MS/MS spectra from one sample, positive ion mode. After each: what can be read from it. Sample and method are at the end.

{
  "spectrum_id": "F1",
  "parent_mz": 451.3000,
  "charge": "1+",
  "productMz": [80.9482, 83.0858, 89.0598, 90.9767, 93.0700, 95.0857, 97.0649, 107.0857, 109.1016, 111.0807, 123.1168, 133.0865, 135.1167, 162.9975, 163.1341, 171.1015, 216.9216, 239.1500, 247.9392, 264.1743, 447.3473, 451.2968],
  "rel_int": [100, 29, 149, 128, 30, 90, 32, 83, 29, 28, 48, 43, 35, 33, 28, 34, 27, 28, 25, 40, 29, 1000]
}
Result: Low-mass fragments fit 135.1167 C10H15+, 133.0865 C6H13O3+, 123.1168 C9H15+, 111.0807 C7H11O+, 109.1016 C8H13+, 107.0857 C8H11+, 95.0857 C7H11+, 93.0700 C7H9+, 89.0598 C4H9O2+, 83.0858 C6H11+. Possible markers: 133.0865 (polyethylene glycol unit), 89.0598 (polyethylene glycol unit). Observed at 11.5 min.

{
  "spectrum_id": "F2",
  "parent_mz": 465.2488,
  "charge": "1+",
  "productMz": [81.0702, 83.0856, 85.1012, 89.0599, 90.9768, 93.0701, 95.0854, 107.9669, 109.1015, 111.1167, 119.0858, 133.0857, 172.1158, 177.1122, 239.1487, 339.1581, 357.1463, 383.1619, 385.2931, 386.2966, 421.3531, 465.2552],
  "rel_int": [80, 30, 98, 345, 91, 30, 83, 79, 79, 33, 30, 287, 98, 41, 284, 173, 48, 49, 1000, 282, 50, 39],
  "ion": ["C6H9+", "", "C6H13+", "C4H9O2+", "", "", "C7H11+", "", "C8H13+", "", "", "C6H13O3+", "", "C8H17O4+", "C10H23O6+", "", "", "", "C20H42NaO5+ loss of SO3", "", "", ""]
}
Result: [M+Na]+ of C20H42O8S; a weak lead is CCCCCCCCCCCCOCCOCCOCCOCCOS(=O)(=O)O or something close to it. Another ion of the same compound would help confirm this. Observed at 11.4 min.

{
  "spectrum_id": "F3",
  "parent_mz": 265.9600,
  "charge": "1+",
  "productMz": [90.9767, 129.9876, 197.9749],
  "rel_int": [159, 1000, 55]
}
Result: Reads as inorganic or metal-containing ion. Observed at 11.7 min.

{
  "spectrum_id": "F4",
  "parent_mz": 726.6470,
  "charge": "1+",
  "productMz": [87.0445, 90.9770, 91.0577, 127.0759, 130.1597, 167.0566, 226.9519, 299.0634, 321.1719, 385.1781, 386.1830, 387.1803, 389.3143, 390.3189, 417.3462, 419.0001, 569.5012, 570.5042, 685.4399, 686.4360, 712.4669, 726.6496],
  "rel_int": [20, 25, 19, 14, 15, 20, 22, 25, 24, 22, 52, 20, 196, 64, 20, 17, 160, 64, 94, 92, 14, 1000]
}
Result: Low-mass fragments fit 130.1597 C8H20N+, 127.0759 C7H11O2+, 87.0445 C4H7O2+. Observed at 12.1 min.

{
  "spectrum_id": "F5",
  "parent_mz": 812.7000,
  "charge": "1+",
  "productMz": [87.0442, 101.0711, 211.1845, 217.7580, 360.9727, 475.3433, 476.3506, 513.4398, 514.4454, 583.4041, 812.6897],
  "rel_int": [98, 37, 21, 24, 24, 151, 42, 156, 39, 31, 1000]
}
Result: Low-mass fragments fit 101.0711 C4H9N2O+, 87.0442 C4H7O2+. Observed at 11.7 min.

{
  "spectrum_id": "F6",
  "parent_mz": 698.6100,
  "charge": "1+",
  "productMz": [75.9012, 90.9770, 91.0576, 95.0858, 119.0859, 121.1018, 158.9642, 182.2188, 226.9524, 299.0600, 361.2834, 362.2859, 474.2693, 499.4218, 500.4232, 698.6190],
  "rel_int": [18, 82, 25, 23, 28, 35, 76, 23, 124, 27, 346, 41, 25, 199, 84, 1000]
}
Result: Low-mass fragments fit 121.1018 C9H13+, 119.0859 C9H11+, 95.0858 C7H11+. Observed at 11.8 min.

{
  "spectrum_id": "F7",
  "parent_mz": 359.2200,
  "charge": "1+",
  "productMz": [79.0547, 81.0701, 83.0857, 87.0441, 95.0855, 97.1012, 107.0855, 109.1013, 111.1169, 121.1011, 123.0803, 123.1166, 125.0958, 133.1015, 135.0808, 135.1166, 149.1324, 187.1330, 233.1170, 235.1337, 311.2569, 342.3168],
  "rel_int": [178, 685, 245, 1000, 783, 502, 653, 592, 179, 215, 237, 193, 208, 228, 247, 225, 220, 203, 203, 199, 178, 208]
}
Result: Low-mass fragments fit 149.1324 C11H17+, 135.1166 C10H15+, 135.0808 C9H11O+, 133.1015 C10H13+, 123.1166 C9H15+, 121.1011 C9H13+, 111.1169 C8H15+, 109.1013 C8H13+, 107.0855 C8H11+, 97.1012 C7H13+, 95.0855 C7H11+, 87.0441 C4H7O2+, 83.0857 C6H11+, 81.0701 C6H9+, 79.0547 C6H7+. Tentative formulas, best first: C22H31O4+ (96% of fragment height). Observed at 11.0 min.

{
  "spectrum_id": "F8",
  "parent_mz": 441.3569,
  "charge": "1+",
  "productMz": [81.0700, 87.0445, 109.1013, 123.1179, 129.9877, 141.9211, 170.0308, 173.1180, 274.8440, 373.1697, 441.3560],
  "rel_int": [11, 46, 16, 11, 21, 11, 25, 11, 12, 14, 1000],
  "ion": ["C6H9+", "C4H7O2+", "C8H13+", "C9H15+", "", "", "", "C9H17O3+", "", "", "C24H50NaO5+ (precursor)"]
}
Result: Best ion formula, uncertain: C24H50NaO5+. Another ion of the same compound would help confirm this. Observed at 11.9 min.

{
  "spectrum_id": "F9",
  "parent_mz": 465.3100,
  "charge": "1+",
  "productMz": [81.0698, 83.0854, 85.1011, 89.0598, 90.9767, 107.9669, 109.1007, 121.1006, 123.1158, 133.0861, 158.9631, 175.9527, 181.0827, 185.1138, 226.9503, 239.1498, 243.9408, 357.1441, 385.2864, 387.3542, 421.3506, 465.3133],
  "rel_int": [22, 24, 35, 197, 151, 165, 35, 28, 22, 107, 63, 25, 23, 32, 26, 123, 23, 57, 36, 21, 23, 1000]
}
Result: Low-mass fragments fit 121.1006 C9H13+, 109.1007 C8H13+, 89.0598 C4H9O2+, 85.1011 C6H13+, 83.0854 C6H11+, 81.0698 C6H9+. Possible markers: 89.0598 (polyethylene glycol unit). Observed at 11.5 min.

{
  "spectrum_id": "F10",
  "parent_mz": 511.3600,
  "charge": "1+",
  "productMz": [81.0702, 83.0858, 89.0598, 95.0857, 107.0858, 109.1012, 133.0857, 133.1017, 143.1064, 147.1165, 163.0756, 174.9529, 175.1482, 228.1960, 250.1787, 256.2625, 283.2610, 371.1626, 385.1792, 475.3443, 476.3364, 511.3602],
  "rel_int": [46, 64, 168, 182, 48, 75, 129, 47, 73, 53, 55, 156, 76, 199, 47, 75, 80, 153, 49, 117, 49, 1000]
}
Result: Low-mass fragments fit 147.1165 C11H15+, 133.1017 C10H13+, 109.1012 C8H13+, 107.0858 C8H11+, 95.0857 C7H11+, 89.0598 C4H9O2+, 83.0858 C6H11+, 81.0702 C6H9+. Possible markers: 89.0598 (polyethylene glycol unit). Observed at 11.5 min.

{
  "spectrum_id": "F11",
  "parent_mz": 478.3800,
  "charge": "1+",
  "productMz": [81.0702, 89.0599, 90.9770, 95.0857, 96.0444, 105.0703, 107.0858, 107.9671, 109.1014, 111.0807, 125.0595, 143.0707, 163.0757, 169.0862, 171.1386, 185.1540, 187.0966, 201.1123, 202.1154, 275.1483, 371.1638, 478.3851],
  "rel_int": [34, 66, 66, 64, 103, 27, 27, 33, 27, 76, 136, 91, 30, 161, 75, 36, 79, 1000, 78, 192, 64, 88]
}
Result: Low-mass fragments fit 171.1386 C10H19O2+, 143.0707 C7H11O3+, 111.0807 C7H11O+, 95.0857 C7H11+, 89.0599 C4H9O2+. Observed at 11.3 min.

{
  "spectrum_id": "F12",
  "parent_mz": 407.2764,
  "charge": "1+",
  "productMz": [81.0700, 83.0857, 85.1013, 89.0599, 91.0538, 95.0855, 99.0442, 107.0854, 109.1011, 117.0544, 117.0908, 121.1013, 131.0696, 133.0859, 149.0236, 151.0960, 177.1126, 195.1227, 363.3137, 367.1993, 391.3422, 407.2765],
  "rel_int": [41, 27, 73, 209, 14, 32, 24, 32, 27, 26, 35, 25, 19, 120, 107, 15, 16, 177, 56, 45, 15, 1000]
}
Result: Low-mass fragments fit 121.1013 C9H13+, 117.0544 C5H9O3+, 109.1011 C8H13+, 107.0854 C8H11+, 99.0442 C5H7O2+, 95.0855 C7H11+, 91.0538 C7H7+, 89.0599 C4H9O2+, 85.1013 C6H13+, 83.0857 C6H11+, 81.0700 C6H9+. Possible markers: 89.0599 (polyethylene glycol unit). Observed at 11.1 min.

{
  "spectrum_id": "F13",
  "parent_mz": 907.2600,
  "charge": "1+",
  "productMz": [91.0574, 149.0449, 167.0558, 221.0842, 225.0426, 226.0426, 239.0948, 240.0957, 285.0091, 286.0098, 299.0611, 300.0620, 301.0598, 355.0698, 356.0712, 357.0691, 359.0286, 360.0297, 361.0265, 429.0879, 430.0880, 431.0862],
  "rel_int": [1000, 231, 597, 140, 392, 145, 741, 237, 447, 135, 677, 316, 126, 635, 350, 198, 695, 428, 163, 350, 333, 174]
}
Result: Reads as siloxane background ion. Observed at 11.4 min.

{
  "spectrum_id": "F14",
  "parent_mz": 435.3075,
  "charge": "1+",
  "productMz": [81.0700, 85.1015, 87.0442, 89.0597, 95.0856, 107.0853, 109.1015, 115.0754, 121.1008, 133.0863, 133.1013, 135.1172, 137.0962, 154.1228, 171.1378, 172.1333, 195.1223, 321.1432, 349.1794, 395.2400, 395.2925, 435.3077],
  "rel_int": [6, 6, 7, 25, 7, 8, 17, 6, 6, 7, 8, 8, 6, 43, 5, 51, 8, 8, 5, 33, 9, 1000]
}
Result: Low-mass fragments fit 135.1172 C10H15+, 133.1013 C10H13+, 133.0863 C6H13O3+, 121.1008 C9H13+, 109.1015 C8H13+, 107.0853 C8H11+, 95.0856 C7H11+, 89.0597 C4H9O2+, 87.0442 C4H7O2+, 85.1015 C6H13+, 81.0700 C6H9+. Possible markers: 89.0597 (polyethylene glycol unit). Observed at 11.4 min.

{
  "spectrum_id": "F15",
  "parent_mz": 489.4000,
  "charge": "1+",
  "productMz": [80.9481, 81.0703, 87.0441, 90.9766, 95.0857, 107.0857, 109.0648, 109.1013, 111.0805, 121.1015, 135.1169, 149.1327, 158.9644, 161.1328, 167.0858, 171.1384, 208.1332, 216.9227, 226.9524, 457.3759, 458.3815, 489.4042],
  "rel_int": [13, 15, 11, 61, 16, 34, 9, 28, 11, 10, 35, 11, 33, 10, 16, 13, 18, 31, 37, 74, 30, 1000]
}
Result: Neutral losses: CH4O to 457.3759. Low-mass fragments fit 171.1384 C10H19O2+, 161.1328 C12H17+, 149.1327 C11H17+, 135.1169 C10H15+, 121.1015 C9H13+, 109.1013 C8H13+, 107.0857 C8H11+, 95.0857 C7H11+, 87.0441 C4H7O2+, 81.0703 C6H9+. Observed at 11.3 min.

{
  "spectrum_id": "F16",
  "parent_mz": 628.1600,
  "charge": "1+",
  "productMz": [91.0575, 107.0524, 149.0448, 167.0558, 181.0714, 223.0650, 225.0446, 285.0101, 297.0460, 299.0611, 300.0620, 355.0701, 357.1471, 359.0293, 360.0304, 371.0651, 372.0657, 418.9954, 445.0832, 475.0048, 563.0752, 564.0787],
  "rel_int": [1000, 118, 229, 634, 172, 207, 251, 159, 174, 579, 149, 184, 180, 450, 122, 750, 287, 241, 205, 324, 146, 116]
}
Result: Reads as siloxane background ion. Observed at 12.0 min.

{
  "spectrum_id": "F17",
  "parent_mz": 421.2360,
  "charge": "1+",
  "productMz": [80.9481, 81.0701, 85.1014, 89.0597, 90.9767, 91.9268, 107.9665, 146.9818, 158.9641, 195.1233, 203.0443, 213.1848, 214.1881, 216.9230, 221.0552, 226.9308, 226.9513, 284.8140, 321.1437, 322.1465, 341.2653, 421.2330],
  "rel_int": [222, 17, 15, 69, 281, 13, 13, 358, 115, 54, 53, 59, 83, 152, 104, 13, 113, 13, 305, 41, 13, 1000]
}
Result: [M+Na]+ of C18H39O7P; best candidate, uncertain: Tri(butoxyethyl)phosphate, CCCCOCCOP(=O)(OCCOCCCC)OCCOCCCC. Observed at 11.8 min.

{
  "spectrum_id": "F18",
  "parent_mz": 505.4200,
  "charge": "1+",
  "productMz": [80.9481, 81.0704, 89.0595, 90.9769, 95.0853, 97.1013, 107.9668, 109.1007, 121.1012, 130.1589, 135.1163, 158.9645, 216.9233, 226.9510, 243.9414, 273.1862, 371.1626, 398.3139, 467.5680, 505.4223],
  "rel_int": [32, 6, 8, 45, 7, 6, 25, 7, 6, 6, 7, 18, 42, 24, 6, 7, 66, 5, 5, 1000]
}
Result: Low-mass fragments fit 135.1163 C10H15+, 130.1589 C8H20N+, 121.1012 C9H13+, 109.1007 C8H13+, 97.1013 C7H13+, 95.0853 C7H11+, 89.0595 C4H9O2+, 81.0704 C6H9+. Observed at 11.7 min.

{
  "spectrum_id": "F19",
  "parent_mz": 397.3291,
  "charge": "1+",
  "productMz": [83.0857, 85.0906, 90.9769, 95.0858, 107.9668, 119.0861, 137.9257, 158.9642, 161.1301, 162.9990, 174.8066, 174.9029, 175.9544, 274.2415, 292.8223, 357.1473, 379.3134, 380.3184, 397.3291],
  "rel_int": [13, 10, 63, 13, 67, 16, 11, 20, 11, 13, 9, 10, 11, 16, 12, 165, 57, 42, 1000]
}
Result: Low-mass fragments fit 119.0861 C9H11+, 95.0858 C7H11+, 83.0857 C6H11+. Observed at 11.9 min.

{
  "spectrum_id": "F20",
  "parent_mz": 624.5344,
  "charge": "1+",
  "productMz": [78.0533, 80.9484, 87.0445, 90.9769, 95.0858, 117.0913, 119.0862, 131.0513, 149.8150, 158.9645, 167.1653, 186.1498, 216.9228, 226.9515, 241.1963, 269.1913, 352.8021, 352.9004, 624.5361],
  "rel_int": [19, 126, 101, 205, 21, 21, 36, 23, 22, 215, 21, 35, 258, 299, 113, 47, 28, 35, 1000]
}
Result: Reads as inorganic or metal-containing ion. Observed at 12.0 min.

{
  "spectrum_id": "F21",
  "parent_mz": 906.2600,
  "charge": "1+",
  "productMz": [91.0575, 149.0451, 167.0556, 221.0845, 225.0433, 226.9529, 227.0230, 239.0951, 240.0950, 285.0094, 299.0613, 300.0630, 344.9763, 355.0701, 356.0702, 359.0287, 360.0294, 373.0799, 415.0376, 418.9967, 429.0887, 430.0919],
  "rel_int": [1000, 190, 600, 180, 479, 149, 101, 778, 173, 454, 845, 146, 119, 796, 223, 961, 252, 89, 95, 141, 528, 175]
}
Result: Reads as siloxane background ion. Observed at 11.3 min.

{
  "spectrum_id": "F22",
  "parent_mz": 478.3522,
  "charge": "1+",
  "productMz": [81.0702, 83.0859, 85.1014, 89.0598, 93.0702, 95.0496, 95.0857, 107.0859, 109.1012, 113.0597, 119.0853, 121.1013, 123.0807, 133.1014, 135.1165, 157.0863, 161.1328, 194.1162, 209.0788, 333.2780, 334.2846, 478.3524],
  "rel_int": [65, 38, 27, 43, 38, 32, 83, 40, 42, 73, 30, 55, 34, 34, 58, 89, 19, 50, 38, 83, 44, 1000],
  "ion": ["C6H9+", "C6H11+", "C6H13+", "", "C7H9+", "C6H7O+", "C7H11+", "C8H11+", "C8H13+", "C6H9O2+", "C9H11+", "C9H13+", "C8H11O+", "C10H13+", "C10H15+", "C8H13O3+", "C12H17+", "", "", "C22H37O2+", "", "C28H48NO5+ (precursor)"]
}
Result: Best ion formula, uncertain: C28H48NO5+. Observed at 11.1 min.

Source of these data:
Source given for the study: environmental samples
Acquired on: Q Exactive
Study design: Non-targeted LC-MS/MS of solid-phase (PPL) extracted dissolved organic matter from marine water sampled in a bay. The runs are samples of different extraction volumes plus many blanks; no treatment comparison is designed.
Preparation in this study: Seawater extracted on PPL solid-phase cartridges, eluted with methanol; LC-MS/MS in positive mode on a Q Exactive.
Extract: PPL solid-phase extraction
Method: positive mode
Material: seawater dissolved organic matter
Study: Marine DOM Hawaii K-Bay Survey
Tags: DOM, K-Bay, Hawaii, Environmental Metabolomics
